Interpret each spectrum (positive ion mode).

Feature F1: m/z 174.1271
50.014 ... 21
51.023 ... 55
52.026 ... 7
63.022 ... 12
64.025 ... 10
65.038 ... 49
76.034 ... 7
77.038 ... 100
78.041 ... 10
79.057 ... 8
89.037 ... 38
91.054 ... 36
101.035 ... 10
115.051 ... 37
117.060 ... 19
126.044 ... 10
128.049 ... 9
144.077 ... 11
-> The ion is C12H16N+. This scan alone may not settle the call. Elutes at 153 s.
Fragment ions: m/z 51.023 C4H3+; m/z 63.022 C5H3+; m/z 65.038 C5H5+; m/z 77.038 C6H5+; m/z 91.054 C7H7+

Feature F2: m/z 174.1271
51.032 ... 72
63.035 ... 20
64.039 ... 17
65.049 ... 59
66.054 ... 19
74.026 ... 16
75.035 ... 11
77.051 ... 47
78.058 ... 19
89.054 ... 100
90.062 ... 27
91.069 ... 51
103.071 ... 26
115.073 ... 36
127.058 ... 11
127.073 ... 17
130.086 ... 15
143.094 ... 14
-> The ion is C12H16N+. This scan alone may not settle the call. Some main peaks are unassigned, so the spectrum may be mixed. Elutes at 154 s.

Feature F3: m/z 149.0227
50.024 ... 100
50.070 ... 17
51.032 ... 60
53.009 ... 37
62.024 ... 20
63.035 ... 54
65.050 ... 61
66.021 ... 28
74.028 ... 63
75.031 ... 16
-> Best ion formula, uncertain: C8H5O3+. Some main peaks are unassigned, so the spectrum may be mixed. Elutes at 154 s.

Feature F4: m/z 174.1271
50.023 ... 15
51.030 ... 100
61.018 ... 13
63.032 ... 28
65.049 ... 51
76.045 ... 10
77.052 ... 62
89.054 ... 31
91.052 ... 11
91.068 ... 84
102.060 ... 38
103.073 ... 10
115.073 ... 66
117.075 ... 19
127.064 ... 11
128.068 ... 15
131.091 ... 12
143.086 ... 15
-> The ion is C12H16N+. This scan alone may not settle the call. Some main peaks are unassigned, so the spectrum may be mixed. Elutes at 154 s.

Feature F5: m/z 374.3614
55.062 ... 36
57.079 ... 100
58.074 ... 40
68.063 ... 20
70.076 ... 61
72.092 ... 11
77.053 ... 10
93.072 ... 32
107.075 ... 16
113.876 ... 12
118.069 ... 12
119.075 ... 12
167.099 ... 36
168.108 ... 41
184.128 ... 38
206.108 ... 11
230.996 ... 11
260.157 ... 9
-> Best ion formula, uncertain: C22H48NO3+. This ion alone may not settle the call. Some main peaks are unassigned, so the spectrum may be mixed. Elutes at 155 s.

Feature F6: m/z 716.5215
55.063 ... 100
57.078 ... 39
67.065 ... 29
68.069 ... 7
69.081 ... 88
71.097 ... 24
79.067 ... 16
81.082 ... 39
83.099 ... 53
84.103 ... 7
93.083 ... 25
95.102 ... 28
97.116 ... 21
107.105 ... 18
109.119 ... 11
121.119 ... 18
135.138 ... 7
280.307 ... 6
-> Best ion formula, uncertain: C39H75NO8P+. This scan alone may not settle the call. Some main peaks are unassigned, so the spectrum may be mixed. Elutes at 155 s.

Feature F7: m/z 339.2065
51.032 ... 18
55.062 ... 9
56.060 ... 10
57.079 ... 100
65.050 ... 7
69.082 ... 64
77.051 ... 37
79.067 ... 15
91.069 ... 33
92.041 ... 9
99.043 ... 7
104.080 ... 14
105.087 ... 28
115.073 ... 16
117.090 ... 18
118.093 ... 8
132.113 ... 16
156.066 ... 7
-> Best ion formula, uncertain: C21H27N2O2+. This scan alone may not settle the call. Some main peaks are unassigned, so the spectrum may be mixed. Elutes at 156 s.

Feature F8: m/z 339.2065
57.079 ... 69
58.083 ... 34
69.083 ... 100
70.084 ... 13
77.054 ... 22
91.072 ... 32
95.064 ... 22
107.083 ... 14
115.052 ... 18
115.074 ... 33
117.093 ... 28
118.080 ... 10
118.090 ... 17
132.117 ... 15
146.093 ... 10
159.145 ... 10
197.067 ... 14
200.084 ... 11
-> Best ion formula, uncertain: C21H27N2O2+. This scan alone may not settle the call. Some main peaks are unassigned, so the spectrum may be mixed. Elutes at 156 s.

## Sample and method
Species: Antarctic bacteria
Acquired on: Agilent QTOF
Preparation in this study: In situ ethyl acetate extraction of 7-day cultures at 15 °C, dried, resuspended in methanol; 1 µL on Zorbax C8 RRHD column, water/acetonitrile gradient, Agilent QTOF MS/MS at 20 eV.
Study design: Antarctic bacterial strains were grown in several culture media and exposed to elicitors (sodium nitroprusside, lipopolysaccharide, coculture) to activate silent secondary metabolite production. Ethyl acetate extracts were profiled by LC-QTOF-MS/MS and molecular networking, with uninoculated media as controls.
Medium: M2
Dataset: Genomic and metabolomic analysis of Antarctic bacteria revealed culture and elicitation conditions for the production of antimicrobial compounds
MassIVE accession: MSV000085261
